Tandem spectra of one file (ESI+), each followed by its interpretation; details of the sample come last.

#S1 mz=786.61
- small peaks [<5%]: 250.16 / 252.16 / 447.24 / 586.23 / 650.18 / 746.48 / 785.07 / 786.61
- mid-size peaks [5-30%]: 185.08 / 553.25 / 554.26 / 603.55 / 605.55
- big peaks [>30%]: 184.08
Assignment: Tentative composition C44H85NO8P+. Class: Glycerophospholipids. RT = 476 s

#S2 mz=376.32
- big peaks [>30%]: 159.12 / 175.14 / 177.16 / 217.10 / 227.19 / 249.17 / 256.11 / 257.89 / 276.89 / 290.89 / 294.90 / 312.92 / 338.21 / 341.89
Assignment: Tentative composition C24H42NO2+. RT = 438 s

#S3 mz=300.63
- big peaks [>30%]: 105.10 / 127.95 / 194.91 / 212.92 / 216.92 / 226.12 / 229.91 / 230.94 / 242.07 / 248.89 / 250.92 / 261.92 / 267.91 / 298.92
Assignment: Reads as inorganic or metal-containing ion. RT = 282 s

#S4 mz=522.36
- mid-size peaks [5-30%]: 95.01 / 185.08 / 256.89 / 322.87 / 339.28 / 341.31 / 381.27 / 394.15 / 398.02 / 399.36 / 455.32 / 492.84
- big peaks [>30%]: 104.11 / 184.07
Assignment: Tentative composition C26H53NO7P+. A better scan would help confirm this. RT = 394 s

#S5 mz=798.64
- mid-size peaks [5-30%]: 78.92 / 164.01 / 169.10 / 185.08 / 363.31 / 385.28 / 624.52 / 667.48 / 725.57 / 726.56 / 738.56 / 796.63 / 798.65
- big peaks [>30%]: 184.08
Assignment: Tentative composition C46H89NO7P+. A better scan would help confirm this. RT = 528 s

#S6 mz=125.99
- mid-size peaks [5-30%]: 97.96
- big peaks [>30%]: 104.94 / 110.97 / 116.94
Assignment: Reads as inorganic or metal-containing ion. RT = 210 s

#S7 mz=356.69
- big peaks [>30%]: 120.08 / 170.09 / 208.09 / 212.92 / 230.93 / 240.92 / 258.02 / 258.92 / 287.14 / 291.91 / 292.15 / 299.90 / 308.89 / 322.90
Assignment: Reads as inorganic or metal-containing ion. RT = 117 s

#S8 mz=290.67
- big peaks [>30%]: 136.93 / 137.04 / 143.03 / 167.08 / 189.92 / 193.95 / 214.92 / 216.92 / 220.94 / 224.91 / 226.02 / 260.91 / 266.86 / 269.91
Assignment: Reads as inorganic or metal-containing ion. RT = 415 s

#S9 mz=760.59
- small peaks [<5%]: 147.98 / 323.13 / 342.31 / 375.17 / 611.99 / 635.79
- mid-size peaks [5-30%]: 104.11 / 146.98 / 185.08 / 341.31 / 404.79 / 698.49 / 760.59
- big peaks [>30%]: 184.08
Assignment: Tentatively the lipid PC 34:1 (C42H82NO8P, [M+H]+). A better scan would help confirm this. RT = 495 s

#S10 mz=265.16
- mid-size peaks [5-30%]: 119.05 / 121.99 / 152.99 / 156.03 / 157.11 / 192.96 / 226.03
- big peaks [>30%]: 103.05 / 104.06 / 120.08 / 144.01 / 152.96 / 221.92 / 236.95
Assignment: Tentative composition C14H21N2O3+. A better scan would help confirm this. RT = 134 s

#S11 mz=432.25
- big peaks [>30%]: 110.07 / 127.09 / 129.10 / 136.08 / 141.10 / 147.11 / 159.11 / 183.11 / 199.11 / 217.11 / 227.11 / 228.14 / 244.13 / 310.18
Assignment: Tentative composition C18H34N5O7+. The call may need more than this one scan. RT = 160 s

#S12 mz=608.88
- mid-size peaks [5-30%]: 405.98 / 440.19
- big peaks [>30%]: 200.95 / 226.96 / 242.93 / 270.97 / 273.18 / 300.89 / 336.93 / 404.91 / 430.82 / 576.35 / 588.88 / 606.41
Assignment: Reads as inorganic or metal-containing ion. RT = 581 s

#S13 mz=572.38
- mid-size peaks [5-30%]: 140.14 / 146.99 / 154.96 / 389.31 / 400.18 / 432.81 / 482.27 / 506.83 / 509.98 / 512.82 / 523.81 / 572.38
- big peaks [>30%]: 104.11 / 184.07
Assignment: Tentative composition C30H55NO7P+. A better scan would help confirm this. RT = 391 s

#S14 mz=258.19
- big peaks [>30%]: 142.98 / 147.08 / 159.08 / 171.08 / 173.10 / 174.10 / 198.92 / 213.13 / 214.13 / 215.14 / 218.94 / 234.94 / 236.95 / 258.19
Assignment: Tentative composition C17H24NO+. A better scan would help confirm this. RT = 235 s

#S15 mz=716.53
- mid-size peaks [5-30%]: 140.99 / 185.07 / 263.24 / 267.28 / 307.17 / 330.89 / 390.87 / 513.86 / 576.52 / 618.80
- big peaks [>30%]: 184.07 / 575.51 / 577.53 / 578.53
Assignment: Tentative composition C39H75NO8P+. RT = 538 s

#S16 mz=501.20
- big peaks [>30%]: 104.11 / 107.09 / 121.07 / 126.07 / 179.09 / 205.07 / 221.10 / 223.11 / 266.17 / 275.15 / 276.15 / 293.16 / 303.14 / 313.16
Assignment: [M+H]+ of C25H31F3O5S; a weak lead is Fluticasone propionate, CCC(=O)OC1(C(=O)SCF)C(C)CC2C3CC(F)C4=CC(=O)C=CC4(C)C3(F)C(O)CC21C or something close to it. RT = 366 s

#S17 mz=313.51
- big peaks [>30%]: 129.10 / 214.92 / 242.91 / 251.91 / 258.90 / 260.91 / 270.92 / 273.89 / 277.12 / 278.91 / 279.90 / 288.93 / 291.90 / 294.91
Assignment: Reads as inorganic or metal-containing ion. RT = 129 s

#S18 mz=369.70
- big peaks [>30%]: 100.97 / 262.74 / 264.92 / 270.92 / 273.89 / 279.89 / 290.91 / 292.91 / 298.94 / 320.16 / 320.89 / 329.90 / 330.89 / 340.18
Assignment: Reads as inorganic or metal-containing ion. RT = 249 s

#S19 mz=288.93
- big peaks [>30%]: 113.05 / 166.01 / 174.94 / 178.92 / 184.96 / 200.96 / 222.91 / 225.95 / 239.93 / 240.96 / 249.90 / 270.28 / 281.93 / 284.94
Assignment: Reads as inorganic or metal-containing ion. RT = 321 s

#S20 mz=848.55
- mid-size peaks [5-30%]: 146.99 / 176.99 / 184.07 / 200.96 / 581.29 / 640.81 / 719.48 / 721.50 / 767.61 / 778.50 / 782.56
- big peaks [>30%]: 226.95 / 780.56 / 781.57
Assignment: Tentative composition C45H80NNaO10P+. This ion alone may not settle the call. RT = 572 s

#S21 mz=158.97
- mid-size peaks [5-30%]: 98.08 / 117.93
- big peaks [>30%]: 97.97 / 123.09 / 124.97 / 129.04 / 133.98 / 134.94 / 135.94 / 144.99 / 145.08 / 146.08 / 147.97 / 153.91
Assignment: Reads as inorganic or metal-containing ion. RT = 435 s

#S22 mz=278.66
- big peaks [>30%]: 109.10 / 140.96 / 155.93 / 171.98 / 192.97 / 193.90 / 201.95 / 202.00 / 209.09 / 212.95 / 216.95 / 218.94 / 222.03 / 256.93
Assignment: Reads as inorganic or metal-containing ion. RT = 434 s

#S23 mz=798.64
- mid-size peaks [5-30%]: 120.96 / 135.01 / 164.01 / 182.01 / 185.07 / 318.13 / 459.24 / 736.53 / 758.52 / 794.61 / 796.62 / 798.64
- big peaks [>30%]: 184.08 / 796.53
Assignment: Tentative composition C46H89NO7P+. RT = 566 s

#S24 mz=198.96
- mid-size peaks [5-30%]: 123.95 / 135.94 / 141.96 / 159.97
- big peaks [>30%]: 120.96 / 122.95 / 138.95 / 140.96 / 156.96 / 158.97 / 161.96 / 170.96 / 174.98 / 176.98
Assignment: Reads as inorganic or metal-containing ion. RT = 304 s

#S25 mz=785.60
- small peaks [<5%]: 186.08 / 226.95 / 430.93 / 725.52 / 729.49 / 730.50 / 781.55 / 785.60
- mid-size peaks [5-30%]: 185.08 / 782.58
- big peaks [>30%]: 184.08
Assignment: Tentative composition C44H83NO8P+. The selected precursor is its M+1 isotope peak. RT = 592 s

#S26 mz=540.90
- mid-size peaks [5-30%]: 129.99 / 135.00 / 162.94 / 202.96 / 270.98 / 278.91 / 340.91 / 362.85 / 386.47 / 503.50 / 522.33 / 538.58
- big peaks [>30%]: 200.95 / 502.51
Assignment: Reads as inorganic or metal-containing ion. RT = 581 s

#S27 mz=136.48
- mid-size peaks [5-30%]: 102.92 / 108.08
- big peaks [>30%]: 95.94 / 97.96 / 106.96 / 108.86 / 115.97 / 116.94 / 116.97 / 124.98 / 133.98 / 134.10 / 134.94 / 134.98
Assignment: Reads as inorganic or metal-containing ion. RT = 89 s

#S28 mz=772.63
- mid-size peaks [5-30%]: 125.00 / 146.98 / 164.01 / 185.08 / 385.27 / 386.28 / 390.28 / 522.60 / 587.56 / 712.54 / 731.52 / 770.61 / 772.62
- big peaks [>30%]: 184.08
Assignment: Tentatively the lipid PC O-36:2 (C44H86NO7P, [M+H]+). A better scan would help confirm this. RT = 519 s

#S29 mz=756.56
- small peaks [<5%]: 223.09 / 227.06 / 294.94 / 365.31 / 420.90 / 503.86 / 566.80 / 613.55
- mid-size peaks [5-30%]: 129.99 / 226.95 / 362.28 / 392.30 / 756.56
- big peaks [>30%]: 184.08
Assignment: Tentatively the lipid PC 34:3 (C42H78NO8P, [M+H]+). A better scan would help confirm this. RT = 610 s

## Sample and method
Source: Homo sapiens
Acquired on: maXis
Study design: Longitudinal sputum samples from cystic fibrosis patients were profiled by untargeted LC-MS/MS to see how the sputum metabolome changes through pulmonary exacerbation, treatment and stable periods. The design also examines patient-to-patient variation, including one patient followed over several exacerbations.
Material: sputum
Clinical group: cystic fibrosis
Method: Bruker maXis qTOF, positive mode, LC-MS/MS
Extract: ethyl acetate then methanol
Study: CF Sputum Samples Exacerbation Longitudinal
Tags: cystic fibrosis, sputum
Repository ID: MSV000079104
